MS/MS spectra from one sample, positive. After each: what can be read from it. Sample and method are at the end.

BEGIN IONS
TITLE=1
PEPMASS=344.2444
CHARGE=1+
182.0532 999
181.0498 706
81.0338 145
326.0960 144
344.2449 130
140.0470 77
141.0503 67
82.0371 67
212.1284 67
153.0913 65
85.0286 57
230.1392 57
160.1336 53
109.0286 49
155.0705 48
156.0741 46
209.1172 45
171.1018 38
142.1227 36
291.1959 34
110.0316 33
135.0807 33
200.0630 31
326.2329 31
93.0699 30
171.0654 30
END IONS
Best ion formula, uncertain: C18H34NO5+. This scan alone may not settle the call. Much of the strong signal is not assigned to this ion. Elutes at 195 s.

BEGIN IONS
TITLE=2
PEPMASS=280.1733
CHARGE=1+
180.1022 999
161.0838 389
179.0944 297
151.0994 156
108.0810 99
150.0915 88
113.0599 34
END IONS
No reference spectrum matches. No confident formula. Small ions: 150.0915 C9H12NO+, 108.0810 C7H10N+. Elutes at 181 s.

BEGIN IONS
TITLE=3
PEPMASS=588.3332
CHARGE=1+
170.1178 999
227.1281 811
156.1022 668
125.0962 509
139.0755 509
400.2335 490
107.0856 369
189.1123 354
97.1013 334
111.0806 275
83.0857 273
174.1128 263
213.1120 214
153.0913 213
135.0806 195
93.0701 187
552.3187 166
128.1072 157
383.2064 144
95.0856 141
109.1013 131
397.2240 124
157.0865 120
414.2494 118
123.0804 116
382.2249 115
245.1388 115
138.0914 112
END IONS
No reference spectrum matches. No confident formula. Small ions: 174.1128 C8H16NO3+, 170.1178 C9H16NO2+, 157.0865 C8H13O3+, 156.1022 C8H14NO2+, 138.0914 C8H12NO+, 128.1072 C7H14NO+, 111.0806 C7H11O+, 109.1013 C8H13+, 107.0856 C8H11+, 97.1013 C7H13+, 95.0856 C7H11+, 93.0701 C7H9+, 83.0857 C6H11+. Elutes at 285 s.

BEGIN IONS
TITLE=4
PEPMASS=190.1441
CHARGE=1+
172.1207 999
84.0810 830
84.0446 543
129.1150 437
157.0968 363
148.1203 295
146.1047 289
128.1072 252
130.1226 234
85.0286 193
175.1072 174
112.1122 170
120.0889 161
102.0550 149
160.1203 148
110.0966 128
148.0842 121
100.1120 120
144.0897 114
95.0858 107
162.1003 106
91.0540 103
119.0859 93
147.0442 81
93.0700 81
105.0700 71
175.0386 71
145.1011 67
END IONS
Likely formula C9H19NO3 ([M+H]+, ion C9H20NO3+). Class: Carboxylic acids and derivatives. This scan alone may not settle the call. Estimated probability 0.91. Elutes at 134 s.
Peaks:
130.1226: C7H16NO+ (C2H4O2 lost)
128.1072: C7H14NO+ (C2H6O2 lost)
119.0859: C9H11+ (H9NO3 lost)
112.1122: C7H14N+ (C2H6O3 lost)
110.0966: C7H12N+ (C2H8O3 lost)
105.0700: C8H9+ (CH11NO3 lost)
102.0550: C4H8NO2+ (C5H12O lost)
100.1120: C6H14N+ (C3H6O3 lost)
95.0858: C7H11+ (C2H9NO3 lost)
93.0700: C7H9+ (C2H11NO3 lost)
91.0540: C7H7+ (C2H13NO3 lost)
85.0286: C4H5O2+
84.0810: C5H10N+
84.0446: C4H6NO+
Ranked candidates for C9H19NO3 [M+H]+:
0.17 CCCCCC(O)C(N)CC(=O)O (in silico)
0.03 CCCCC(O)CC(N)CC(=O)O (in silico)
0.80 something else

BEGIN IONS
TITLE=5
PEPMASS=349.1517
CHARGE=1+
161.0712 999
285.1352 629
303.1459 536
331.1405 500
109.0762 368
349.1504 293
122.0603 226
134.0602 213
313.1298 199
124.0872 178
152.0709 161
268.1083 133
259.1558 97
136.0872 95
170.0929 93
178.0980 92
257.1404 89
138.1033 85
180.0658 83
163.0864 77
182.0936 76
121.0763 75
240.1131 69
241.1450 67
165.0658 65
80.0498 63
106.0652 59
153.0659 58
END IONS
Likely formula C16H20N4O5 ([M+H]+, ion C16H21N4O5+). This scan alone may not settle the call. Estimated probability 0.79. Elutes at 32 s.
Peaks:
349.1504: C16H21N4O5+ (precursor)
331.1405: C16H19N4O4+ (H2O lost)
313.1298: C16H17N4O3+ (2 H2O lost)
303.1459: C15H19N4O3+ (CH2O2 lost)
285.1352: C15H17N4O2+ (CH2O2 + H2O lost)
268.1083: C15H14N3O2+ (CH7NO3 lost)
259.1558: C14H19N4O+ (C2H2O4 lost)
257.1404: C14H17N4O+ (C2H4O4 lost)
241.1450: C14H17N4+
240.1131: C14H14N3O+
182.0936: C8H12N3O2+
180.0658: C9H10NO3+
178.0980: C9H12N3O+
170.0929: C7H12N3O2+
165.0658: C8H9N2O2+
163.0864: C9H11N2O+
161.0712: C9H9N2O+
153.0659: C7H9N2O2+
152.0709: C8H10NO2+
138.1033: C7H12N3+
136.0872: C7H10N3+
134.0602: C8H8NO+
124.0872: C6H10N3+
122.0603: C7H8NO+
121.0763: C7H9N2+
109.0762: C6H9N2+
106.0652: C7H8N+
80.0498: C5H6N+

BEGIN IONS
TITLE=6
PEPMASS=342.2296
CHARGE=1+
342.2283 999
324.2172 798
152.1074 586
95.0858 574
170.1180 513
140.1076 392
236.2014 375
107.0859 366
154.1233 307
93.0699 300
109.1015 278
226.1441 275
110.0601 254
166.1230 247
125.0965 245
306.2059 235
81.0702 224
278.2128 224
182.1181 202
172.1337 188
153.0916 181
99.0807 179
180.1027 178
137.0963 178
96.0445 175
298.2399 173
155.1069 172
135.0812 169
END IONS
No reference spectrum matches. No confident formula. Losses from the precursor: CO2 to 298.2399, CH2O2 + H2O to 278.2128. Small ions: 172.1337 C9H18NO2+, 170.1180 C9H16NO2+, 166.1230 C10H16NO+, 155.1069 C9H15O2+, 154.1233 C9H16NO+, 153.0916 C9H13O2+, 152.1074 C9H14NO+, 140.1076 C8H14NO+, 137.0963 C9H13O+, 110.0601 C6H8NO+, 109.1015 C8H13+, 107.0859 C8H11+, 99.0807 C6H11O+, 96.0445 C5H6NO+, 95.0858 C7H11+, 93.0699 C7H9+, 81.0702 C6H9+. Elutes at 290 s.

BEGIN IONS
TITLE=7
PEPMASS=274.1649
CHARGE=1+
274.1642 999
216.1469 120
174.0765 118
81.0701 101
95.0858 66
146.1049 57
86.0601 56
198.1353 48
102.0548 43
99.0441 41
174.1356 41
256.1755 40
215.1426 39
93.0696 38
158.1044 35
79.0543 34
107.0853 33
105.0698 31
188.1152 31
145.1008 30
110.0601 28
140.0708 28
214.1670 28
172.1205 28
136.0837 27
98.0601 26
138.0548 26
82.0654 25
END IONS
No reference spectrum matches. No confident formula. Small ions: 140.0708 C7H10NO2+, 110.0601 C6H8NO+, 107.0853 C8H11+, 102.0548 C4H8NO2+, 99.0441 C5H7O2+, 98.0601 C5H8NO+, 95.0858 C7H11+, 93.0696 C7H9+, 86.0601 C4H8NO+, 82.0654 C5H8N+, 81.0701 C6H9+, 79.0543 C6H7+. Elutes at 217 s.

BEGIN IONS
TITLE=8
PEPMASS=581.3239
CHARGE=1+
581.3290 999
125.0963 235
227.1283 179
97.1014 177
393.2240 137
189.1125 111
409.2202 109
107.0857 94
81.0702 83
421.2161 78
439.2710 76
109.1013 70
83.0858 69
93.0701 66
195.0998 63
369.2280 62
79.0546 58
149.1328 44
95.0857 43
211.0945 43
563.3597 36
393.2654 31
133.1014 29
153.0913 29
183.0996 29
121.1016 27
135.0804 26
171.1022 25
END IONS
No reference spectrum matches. No confident formula. Small ions: 171.1022 C9H15O3+, 149.1328 C11H17+, 133.1014 C10H13+, 109.1013 C8H13+, 107.0857 C8H11+, 97.1014 C7H13+, 95.0857 C7H11+, 93.0701 C7H9+, 83.0858 C6H11+, 81.0702 C6H9+, 79.0546 C6H7+. Elutes at 328 s.

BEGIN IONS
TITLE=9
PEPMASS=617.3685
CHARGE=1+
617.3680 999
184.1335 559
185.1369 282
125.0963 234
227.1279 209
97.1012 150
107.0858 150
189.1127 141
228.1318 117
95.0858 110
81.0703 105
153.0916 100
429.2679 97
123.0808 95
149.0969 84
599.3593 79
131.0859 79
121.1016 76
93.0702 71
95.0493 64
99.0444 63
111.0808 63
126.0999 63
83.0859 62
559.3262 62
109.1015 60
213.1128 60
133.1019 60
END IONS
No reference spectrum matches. No confident formula. Losses from the precursor: H2O to 599.3593. Small ions: 153.0916 C9H13O2+, 149.0969 C10H13O+, 133.1019 C10H13+, 131.0859 C10H11+, 111.0808 C7H11O+, 109.1015 C8H13+, 107.0858 C8H11+, 99.0444 C5H7O2+, 97.1012 C7H13+, 95.0858 C7H11+, 95.0493 C6H7O+, 93.0702 C7H9+, 83.0859 C6H11+, 81.0703 C6H9+. Elutes at 301 s.

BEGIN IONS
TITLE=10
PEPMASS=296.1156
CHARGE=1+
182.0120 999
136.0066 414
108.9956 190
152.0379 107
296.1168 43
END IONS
Likely formula C11H21NO6S ([M+H]+, ion C11H22NO6S+). Class: Carboxylic acids and derivatives. Estimated probability 0.89. Elutes at 90 s.
Peaks:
296.1168: C11H22NO6S+ (precursor)
182.0120: C4H8NO5S+
152.0379: C4H10NO3S+
136.0066: C3H6NO3S+
108.9956: C2H5O3S+
Ranked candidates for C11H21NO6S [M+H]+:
0.19 CCCCCC(=O)CC(NCCS(=O)(=O)O)C(=O)O (in silico)
0.81 something else

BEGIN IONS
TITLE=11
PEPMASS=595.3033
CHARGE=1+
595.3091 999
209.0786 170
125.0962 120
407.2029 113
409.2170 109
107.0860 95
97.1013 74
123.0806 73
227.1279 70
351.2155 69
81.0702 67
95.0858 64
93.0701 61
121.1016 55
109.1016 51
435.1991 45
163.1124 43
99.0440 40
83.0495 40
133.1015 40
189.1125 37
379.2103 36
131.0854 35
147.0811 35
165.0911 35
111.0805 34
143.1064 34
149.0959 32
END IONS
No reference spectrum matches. No confident formula. Small ions: 163.1124 C11H15O+, 133.1015 C10H13+, 131.0854 C10H11+, 111.0805 C7H11O+, 109.1016 C8H13+, 107.0860 C8H11+, 99.0440 C5H7O2+, 97.1013 C7H13+, 95.0858 C7H11+, 93.0701 C7H9+, 83.0495 C5H7O+, 81.0702 C6H9+. Elutes at 301 s.

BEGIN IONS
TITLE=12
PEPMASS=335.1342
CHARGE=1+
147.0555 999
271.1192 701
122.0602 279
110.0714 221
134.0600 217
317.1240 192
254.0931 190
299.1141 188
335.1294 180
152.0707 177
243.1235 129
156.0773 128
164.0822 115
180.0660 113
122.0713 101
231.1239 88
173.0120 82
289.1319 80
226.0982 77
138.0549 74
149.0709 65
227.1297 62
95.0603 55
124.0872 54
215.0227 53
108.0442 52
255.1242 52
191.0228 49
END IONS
Likely formula C15H18N4O5 ([M+H]+, ion C15H19N4O5+). Class: Carboxylic acids and derivatives. Estimated probability 0.72. Elutes at 31 s.
Peaks:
317.1240: C15H17N4O4+ (H2O lost)
299.1141: C15H15N4O3+ (2 H2O lost)
271.1192: C14H15N4O2+ (CH2O2 + H2O lost)
254.0931: C14H12N3O2+ (CH7NO3 lost)
227.1297: C13H15N4+
226.0982: C13H12N3O+
180.0660: C9H10NO3+
164.0822: C8H10N3O+
156.0773: C6H10N3O2+
152.0707: C8H10NO2+
149.0709: C8H9N2O+
147.0555: C8H7N2O+
138.0549: C7H8NO2+
134.0600: C8H8NO+
124.0872: C6H10N3+
122.0713: C6H8N3+
122.0602: C7H8NO+
110.0714: C5H8N3+
108.0442: C6H6NO+
95.0603: C5H7N2+
Ranked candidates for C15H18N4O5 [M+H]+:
0.12 O=Cc1ccc(CO)n1CCC(=O)NC(Cc1cnc[nH]1)C(=O)O (in silico)
0.05 Cc1ncc(CC(=O)NC(Cc2cnc[nH]2)C(=O)O)c(CO)c1O (in silico)
0.83 something else

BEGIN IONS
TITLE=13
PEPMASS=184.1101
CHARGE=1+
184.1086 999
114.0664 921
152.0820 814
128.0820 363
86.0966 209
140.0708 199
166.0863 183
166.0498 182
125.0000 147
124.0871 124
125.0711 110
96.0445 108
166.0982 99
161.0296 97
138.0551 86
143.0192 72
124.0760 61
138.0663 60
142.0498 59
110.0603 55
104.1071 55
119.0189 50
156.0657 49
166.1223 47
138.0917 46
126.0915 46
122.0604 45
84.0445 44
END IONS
Likely formula C8H13N3O2 ([M+H]+, ion C8H14N3O2+). Estimated probability 0.85. Elutes at 24 s.
Peaks:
184.1086: C8H14N3O2+ (precursor)
166.0982: C8H12N3O+ (H2O lost)
152.0820: C7H10N3O+ (CH4O lost)
140.0708: C7H10NO2+ (CH4N2 lost)
138.0663: C6H8N3O+ (C2H6O lost)
138.0551: C7H8NO2+ (CH6N2 lost)
128.0820: C5H10N3O+ (C3H4O lost)
126.0915: C7H12NO+ (CH2N2O lost)
125.0711: C6H9N2O+ (C2H5NO lost)
124.0871: C6H10N3+ (C2H4O2 lost)
124.0760: C7H10NO+ (CH4N2O lost)
122.0604: C7H8NO+ (CH6N2O lost)
114.0664: C4H8N3O+ (C4H6O lost)
110.0603: C6H8NO+ (C2H6N2O lost)
96.0445: C5H6NO+ (C3H8N2O lost)
86.0966: C5H12N+ (C3H2N2O2 lost)
84.0445: C4H6NO+

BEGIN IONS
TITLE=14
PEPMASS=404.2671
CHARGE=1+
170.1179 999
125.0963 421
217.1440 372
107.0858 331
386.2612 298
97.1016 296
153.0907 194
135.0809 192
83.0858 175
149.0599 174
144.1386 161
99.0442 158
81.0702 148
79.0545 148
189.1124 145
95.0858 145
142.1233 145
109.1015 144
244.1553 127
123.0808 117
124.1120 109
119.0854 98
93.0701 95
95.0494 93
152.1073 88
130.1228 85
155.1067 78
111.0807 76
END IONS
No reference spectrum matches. No confident formula. Small ions: 170.1179 C9H16NO2+, 155.1067 C9H15O2+, 152.1073 C9H14NO+, 144.1386 C8H18NO+, 142.1233 C8H16NO+, 130.1228 C7H16NO+, 124.1120 C8H14N+, 119.0854 C9H11+, 111.0807 C7H11O+, 109.1015 C8H13+, 107.0858 C8H11+, 99.0442 C5H7O2+, 97.1016 C7H13+, 95.0858 C7H11+, 95.0494 C6H7O+, 93.0701 C7H9+, 83.0858 C6H11+, 81.0702 C6H9+, 79.0545 C6H7+. Elutes at 225 s.

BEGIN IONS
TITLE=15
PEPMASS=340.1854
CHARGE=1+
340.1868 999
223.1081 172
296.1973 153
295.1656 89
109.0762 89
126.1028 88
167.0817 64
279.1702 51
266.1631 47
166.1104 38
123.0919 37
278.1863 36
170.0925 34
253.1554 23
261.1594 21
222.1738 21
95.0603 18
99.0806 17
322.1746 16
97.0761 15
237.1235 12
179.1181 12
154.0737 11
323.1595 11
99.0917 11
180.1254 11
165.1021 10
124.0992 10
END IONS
Best ion formula, uncertain: C16H26N3O5+. Estimated probability 0.87. Elutes at 120 s.
Peaks:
340.1868: C16H26N3O5+ (precursor)
323.1595: C16H23N2O5+ (NH3 lost)
296.1973: C15H26N3O3+ (CO2 lost)
295.1656: C15H23N2O4+ (CH3NO lost)
279.1702: C15H23N2O3+ (CH3NO2 lost)
278.1863: C15H24N3O2+ (CH2O3 lost)
266.1631: C14H22N2O3+•
261.1594: C15H21N2O2+ (CH5NO3 lost)
253.1554: C13H21N2O3+ (C3H5NO2 lost)
237.1235: C12H17N2O3+
223.1081: C11H15N2O3+
222.1738: C13H22N2O+•
179.1181: C10H15N2O+
170.0925: C7H12N3O2+
167.0817: C8H11N2O2+
166.1104: C9H14N2O+•
165.1021: C9H13N2O+
126.1028: C6H12N3+
109.0762: C6H9N2+
99.0917: C5H11N2+
99.0806: C6H11O+
97.0761: C5H9N2+
95.0603: C5H7N2+

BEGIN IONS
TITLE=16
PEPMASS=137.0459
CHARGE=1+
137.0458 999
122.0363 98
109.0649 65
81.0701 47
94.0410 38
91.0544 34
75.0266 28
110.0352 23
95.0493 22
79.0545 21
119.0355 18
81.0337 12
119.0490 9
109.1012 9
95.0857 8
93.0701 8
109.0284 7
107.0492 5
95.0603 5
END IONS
Likely formula C5H4N4O ([M+H]+, ion C5H5N4O+). Elutes at 29 s.

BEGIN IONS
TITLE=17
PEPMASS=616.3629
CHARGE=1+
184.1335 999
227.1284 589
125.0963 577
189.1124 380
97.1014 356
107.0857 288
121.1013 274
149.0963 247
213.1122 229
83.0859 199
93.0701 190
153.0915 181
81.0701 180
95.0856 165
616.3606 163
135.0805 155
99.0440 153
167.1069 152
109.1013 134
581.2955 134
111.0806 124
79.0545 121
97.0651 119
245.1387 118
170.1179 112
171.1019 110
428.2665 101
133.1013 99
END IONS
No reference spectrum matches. Ranked ion formulas (unconfirmed): C31H55NO9P+ (96% of fragment height); C38H50NO6+ (96% of fragment height). Small ions: 171.1019 C9H15O3+, 170.1179 C9H16NO2+, 149.0963 C10H13O+, 133.1013 C10H13+, 111.0806 C7H11O+, 109.1013 C8H13+, 107.0857 C8H11+, 99.0440 C5H7O2+, 97.1014 C7H13+, 97.0651 C6H9O+, 95.0856 C7H11+, 93.0701 C7H9+, 83.0859 C6H11+, 81.0701 C6H9+, 79.0545 C6H7+. Elutes at 303 s.

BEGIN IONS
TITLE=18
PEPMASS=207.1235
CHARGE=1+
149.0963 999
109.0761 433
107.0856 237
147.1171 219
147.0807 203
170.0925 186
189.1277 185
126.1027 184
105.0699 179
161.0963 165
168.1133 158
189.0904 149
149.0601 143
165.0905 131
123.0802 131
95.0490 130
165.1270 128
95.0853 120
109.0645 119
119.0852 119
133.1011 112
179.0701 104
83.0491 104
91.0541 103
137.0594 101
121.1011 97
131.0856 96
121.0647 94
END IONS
Best ion formula, uncertain: C9H19O5+. This scan alone may not settle the call. Much of the strong signal is not assigned to this ion. Elutes at 71 s.

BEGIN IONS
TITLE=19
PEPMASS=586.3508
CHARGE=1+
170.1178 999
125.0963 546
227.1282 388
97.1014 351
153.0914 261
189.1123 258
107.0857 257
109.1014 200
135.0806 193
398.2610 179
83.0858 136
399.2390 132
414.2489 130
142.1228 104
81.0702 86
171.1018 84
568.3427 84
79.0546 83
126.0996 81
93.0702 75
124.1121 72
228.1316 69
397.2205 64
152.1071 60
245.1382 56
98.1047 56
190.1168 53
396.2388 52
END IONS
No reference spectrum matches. Ranked ion formulas (unconfirmed): C32H48N3O7+ (94% of fragment height); C29H52N3O7S+ (97% of fragment height). Small ions: 171.1018 C9H15O3+, 170.1178 C9H16NO2+, 152.1071 C9H14NO+, 142.1228 C8H16NO+, 124.1121 C8H14N+, 109.1014 C8H13+, 107.0857 C8H11+, 97.1014 C7H13+, 93.0702 C7H9+, 83.0858 C6H11+, 81.0702 C6H9+, 79.0546 C6H7+. Elutes at 314 s.

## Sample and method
Source given for the study: Homo sapiens
Instrument: Q Exactive
Setting: house
Extract: ethanol
Material: surface swab
Data set: Homechem LCMS data
